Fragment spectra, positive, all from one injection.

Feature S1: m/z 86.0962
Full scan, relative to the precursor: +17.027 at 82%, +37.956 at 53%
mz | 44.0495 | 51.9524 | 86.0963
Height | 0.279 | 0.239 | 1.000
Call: Likely formula C5H11N ([M+H]+, ion C5H12N+). A better scan would help confirm this. Confidence 0.82. tR 12.4 min. Energy setting: 50.
Peaks:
  44.0495 C2H6N+
  86.0963 precursor
Candidates, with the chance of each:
  Piperidine, C1CCNCC1 as [M+H]+ 0.28
  4-aminopentan-2-ol, CC(N)CC(C)O as [M+H-H2O]+ 0.05
  3-methylbutan-1-imine, CC(C)CC=N as [M+H]+ 0.03
  something else 0.64

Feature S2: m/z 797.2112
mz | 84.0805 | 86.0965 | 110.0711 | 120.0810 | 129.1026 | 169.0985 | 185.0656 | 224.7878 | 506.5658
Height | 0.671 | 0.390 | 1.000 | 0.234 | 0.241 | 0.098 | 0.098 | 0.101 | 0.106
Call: Fragments with one fitting formula: 120.0810 C8H10N+, 110.0711 C5H8N3+, 86.0965 C5H12N+, 84.0805 C5H10N+. Commonly read as 120.0810 (phenylalanine immonium), 110.0711 (histidine immonium), 86.0965 (leucine or isoleucine immonium), though other structures fit. The spectrum may be mixed. tR 12.4 min. Energy setting: 50.

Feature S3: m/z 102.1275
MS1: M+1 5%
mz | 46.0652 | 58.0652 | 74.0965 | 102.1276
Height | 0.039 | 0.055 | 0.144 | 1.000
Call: [M+H]+ of C6H15N, probably Triethylamine, CCN(CC)CC. Likely class: Organonitrogen compounds. Confidence 0.71. tR 12.4 min. Energy setting: 50.
Peaks:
  46.0652 C2H8N+
  58.0652 C3H8N+
  74.0965 C4H12N+
  102.1276 precursor
Candidates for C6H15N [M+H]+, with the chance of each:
  Triethylamine, CCN(CC)CC 0.71
  something else 0.29

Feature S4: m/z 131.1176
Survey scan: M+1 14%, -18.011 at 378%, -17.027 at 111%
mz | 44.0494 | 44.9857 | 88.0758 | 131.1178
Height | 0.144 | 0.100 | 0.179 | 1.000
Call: Likely formula C6H14N2O ([M+H]+, ion C6H15N2O+). Confidence 0.77. tR 12.4 min. Energy setting: 50.
Peaks:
  44.0494 C2H6N+
  88.0758 C4H10NO+
  131.1178 precursor

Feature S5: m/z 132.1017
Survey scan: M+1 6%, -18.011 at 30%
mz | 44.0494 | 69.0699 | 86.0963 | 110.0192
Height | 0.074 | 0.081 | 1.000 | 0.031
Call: Likely Leucine, CC(C)CC(N)C(=O)O or a close isomer (C6H13NO2, [M+H]+). Confidence 0.82. tR 12.4 min. Energy setting: 50.
Peaks:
  44.0494 C2H6N+
  69.0699 C5H9+
  86.0963 C5H12N+
Candidates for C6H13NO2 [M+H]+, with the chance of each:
  Leucine, CC(C)CC(N)C(=O)O 0.82
  something else 0.18

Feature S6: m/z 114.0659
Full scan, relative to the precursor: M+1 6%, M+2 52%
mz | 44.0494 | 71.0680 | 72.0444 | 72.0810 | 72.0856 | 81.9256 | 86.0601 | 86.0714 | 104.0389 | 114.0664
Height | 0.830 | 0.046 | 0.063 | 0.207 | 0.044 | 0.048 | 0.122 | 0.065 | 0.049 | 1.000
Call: [M+H]+ of C4H7N3O, probably Creatinine, CN1CC(=O)NC1=N. Confidence 0.85. tR 12.4 min. Energy setting: 50.
Peaks:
  44.0494 C2H6N+
  72.0444 C3H6NO+
  86.0714 C3H8N3+
  114.0664 precursor
Candidates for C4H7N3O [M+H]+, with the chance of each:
  Creatinine, CN1CC(=O)NC1=N 0.85
  something else 0.15

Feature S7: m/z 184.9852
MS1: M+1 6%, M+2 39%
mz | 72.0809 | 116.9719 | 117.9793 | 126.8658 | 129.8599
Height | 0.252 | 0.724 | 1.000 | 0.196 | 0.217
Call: Reads as inorganic or metal-containing ion. Confidence 0.65. tR 12.4 min. Energy setting: 50.

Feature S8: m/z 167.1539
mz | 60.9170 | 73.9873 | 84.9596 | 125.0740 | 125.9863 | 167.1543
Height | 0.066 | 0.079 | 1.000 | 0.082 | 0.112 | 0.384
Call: Reads as inorganic or metal-containing ion. A better scan would help confirm this. Confidence 0.78. The spectrum may be mixed. tR 12.4 min. Energy setting: 50.

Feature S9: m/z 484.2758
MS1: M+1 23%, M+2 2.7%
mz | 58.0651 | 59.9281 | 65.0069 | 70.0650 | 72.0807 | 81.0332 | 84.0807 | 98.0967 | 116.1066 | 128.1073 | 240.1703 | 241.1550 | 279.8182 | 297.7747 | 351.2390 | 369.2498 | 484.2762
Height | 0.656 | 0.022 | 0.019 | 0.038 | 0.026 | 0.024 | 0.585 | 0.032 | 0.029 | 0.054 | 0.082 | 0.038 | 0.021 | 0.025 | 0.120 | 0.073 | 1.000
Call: Fragments with one fitting formula: 84.0807 C5H10N+, 70.0650 C4H8N+, 58.0651 C3H8N+. Commonly read as 84.0807 (lysine or pipecolate immonium), though other structures fit. tR 12.5 min. Energy setting: 50.

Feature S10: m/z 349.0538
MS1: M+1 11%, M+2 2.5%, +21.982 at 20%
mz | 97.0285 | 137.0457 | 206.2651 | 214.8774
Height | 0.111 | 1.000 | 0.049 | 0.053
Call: [M+H]+ of C10H13N4O8P; best candidate, uncertain: Inosine-5'-monophosphate, O=c1nc[nH]c2c1ncn2C1OC(COP(=O)(O)O)C(O)C1O. Confidence 0.56. tR 12.5 min. Energy setting: 50.
Peaks:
  97.0285 C5H5O2+
  137.0457 C5H5N4O+
Candidates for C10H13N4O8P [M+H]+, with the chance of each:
  Inosine-5'-monophosphate, O=c1nc[nH]c2c1ncn2C1OC(COP(=O)(O)O)C(O)C1O 0.56
  Inosine 2'-phosphate, O=c1nc[nH]c2c1ncn2C1OC(CO)C(O)C1OP(=O)(O)O 0.05
  O=P(O)(O)OCC1OC(n2cnc3nc(O)ncc32)C(O)C1O 0.04
  something else 0.35

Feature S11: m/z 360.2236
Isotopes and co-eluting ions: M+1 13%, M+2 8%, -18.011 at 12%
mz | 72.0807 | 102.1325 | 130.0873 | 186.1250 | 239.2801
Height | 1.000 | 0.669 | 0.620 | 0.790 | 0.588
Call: Ion formula C15H30N5O5+; adduct and structure open. A better scan would help confirm this. tR 12.5 min. Energy setting: 50.

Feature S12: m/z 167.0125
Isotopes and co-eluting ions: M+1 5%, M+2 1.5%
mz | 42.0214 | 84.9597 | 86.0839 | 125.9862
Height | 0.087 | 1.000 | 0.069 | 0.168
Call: Reads as inorganic or metal-containing ion. Confidence 0.65. tR 12.5 min. Energy setting: 50.

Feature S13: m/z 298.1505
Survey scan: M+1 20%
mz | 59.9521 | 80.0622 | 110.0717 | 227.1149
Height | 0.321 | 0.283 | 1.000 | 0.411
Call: Likely formula C12H19N5O4 ([M+H]+, ion C12H20N5O4+). A better scan would help confirm this. Confidence 0.77. tR 12.5 min. Energy setting: 50.
Peaks:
  110.0717 C5H8N3+
Candidates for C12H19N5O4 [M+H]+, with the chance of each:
  CC(N)C(=O)NC(Cc1cnc[nH]1)C(=O)NC(C)C(=O)O 0.30
  CC(NC(=O)C(C)NC(=O)C(N)Cc1cnc[nH]1)C(=O)O 0.13
  NCCC(=O)NCCC(=O)NC(Cc1cnc[nH]1)C(=O)O 0.08
  something else 0.49

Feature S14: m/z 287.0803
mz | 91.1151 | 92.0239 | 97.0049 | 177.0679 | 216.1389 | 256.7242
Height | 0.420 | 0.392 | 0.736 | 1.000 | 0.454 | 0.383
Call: [M+H]+ of C9H20O6P2; best candidate, uncertain: CCC1(COP(C)(=O)OC)COP(C)(=O)OC1. A better scan would help confirm this. Confidence 0.66. tR 12.5 min. Energy setting: 50.
Peaks:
  97.0049 CH6O3P+
  177.0679 C7H14O3P+
Candidates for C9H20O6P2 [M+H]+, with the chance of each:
  CCC1(COP(C)(=O)OC)COP(C)(=O)OC1 0.66
  something else 0.34

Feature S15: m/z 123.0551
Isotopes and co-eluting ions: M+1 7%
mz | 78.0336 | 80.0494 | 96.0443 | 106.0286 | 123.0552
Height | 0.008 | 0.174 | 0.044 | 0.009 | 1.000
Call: [M+H]+ of C6H6N2O, probably Nicotinamide, NC(=O)c1cccnc1. Confidence 0.71. tR 12.5 min. Energy setting: 50.
Peaks:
  78.0336 C5H4N+
  80.0494 C5H6N+
  96.0443 C5H6NO+
  106.0286 C6H4NO+
  123.0552 precursor
Candidates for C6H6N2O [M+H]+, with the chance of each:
  Nicotinamide, NC(=O)c1cccnc1 0.71
  something else 0.29

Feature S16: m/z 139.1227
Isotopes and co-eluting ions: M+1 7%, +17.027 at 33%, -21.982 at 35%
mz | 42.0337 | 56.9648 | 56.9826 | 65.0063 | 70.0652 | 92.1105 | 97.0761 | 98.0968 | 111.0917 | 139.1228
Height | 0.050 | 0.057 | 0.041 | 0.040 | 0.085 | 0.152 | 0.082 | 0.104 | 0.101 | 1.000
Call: Ion formula C8H15N2+; adduct and structure open. Confidence 1.00. tR 12.5 min. Energy setting: 50.
Peaks:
  42.0337 C2H4N+
  70.0652 C4H8N+
  97.0761 C5H9N2+
  98.0968 C6H12N+
  111.0917 C6H11N2+
  139.1228 precursor

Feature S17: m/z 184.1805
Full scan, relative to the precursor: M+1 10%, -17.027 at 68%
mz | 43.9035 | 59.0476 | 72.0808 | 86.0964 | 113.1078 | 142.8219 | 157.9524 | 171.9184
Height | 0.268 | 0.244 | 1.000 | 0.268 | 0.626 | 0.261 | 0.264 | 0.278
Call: Ion formula probably C10H22N3+. Confidence 0.61. tR 12.5 min. Energy setting: 50.
Peaks:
  72.0808 C4H10N+
  86.0964 C5H12N+
  113.1078 C6H13N2+
Candidates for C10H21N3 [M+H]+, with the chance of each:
  N-(2-piperazin-2-ylethyl)butan-2-imine, CCC(C)=NCCC1CNCCN1 0.14
  something else 0.86

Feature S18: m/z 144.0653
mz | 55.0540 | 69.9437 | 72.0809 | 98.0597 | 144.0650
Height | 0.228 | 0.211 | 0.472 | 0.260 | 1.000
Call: Likely formula C6H9NO3 ([M+H]+, ion C6H10NO3+). Confidence 0.83. The spectrum may be mixed. tR 12.5 min. Energy setting: 50.
Peaks:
  55.0540 C4H7+
  72.0809 C4H10N+
  98.0597 C5H8NO+
  144.0650 precursor
Candidates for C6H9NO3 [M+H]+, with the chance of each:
  Trimethadione, CN1C(=O)OC(C)(C)C1=O 0.32
  4-hydroxy-5,5-dimethylpyrrolidine-2,3-dione, CC1(C)NC(=O)C(=O)C1O 0.04
  3-amino-3,4-dimethyloxolane-2,5-dione, CC1C(=O)OC(=O)C1(C)N 0.03
  something else 0.61

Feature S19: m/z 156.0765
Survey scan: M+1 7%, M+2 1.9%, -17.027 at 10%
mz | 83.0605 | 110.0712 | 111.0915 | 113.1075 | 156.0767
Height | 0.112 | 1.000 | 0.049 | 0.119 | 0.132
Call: [M+H]+ of C6H9N3O2, probably histidine, NC(Cc1c[nH]cn1)C(=O)O. Confidence 0.85. tR 12.5 min. Energy setting: 50.
Peaks:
  83.0605 C4H7N2+ from *Cc1c[nH]cn1
  110.0712 C5H8N3+ histidine immonium
  156.0767 precursor
Candidates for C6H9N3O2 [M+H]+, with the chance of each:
  histidine, NC(Cc1c[nH]cn1)C(=O)O 0.85
  something else 0.15

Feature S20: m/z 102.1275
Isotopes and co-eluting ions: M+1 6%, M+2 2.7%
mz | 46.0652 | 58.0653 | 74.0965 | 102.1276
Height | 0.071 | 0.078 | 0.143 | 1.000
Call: [M+H]+ of C6H15N, probably Triethylamine, CCN(CC)CC. Confidence 0.71. tR 12.5 min. Energy setting: 50.
Peaks:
  46.0652 C2H8N+
  58.0653 C3H8N+
  74.0965 C4H12N+
  102.1276 precursor
Candidates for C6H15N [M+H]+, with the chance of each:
  Triethylamine, CCN(CC)CC 0.71
  something else 0.29

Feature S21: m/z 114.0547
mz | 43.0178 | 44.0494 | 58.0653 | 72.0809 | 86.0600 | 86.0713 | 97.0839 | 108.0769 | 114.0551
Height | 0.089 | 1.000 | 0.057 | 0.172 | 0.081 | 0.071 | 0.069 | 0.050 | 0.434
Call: Ion formula C5H8NO2+; adduct and structure open. Confidence 1.00. The spectrum may be mixed. tR 12.5 min. Energy setting: 50.
Peaks:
  43.0178 C2H3O+
  44.0494 C2H6N+
  58.0653 C3H8N+
  86.0600 C4H8NO+
  114.0551 precursor
Candidates, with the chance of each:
  N-acetylalanine, CC(=O)NC(C)C(=O)O as [M+H-H2O]+ 0.27
  1-methylpyrrole-2,4-diol, Cn1cc(O)cc1O as [M+H]+ 0.04
  something else 0.69

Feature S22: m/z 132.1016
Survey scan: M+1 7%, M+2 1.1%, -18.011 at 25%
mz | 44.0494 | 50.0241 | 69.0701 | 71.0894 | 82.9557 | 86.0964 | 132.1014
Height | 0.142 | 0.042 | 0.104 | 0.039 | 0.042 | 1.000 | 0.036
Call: Likely Leucine, CC(C)CC(N)C(=O)O or a close isomer (C6H13NO2, [M+H]+). Likely class: Carboxylic acids and derivatives. Confidence 0.81. tR 12.5 min. Energy setting: 50.
Peaks:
  44.0494 C2H6N+
  69.0701 C5H9+
  86.0964 C5H12N+
  132.1014 precursor
Candidates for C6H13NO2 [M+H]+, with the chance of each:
  Leucine, CC(C)CC(N)C(=O)O 0.81
  something else 0.19

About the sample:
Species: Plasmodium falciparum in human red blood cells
Mass spectrometer: Thermo Orbitrap Exploris 240
Sample: health: infected; material: red blood cells; strain: PfD7-GFP; treatment: vehicle (DMSO); time: 8 h; chromatography: HILIC; Atlantis Premier BEH Z-HILIC (100 x 2.1mm, 1.7um)
Title: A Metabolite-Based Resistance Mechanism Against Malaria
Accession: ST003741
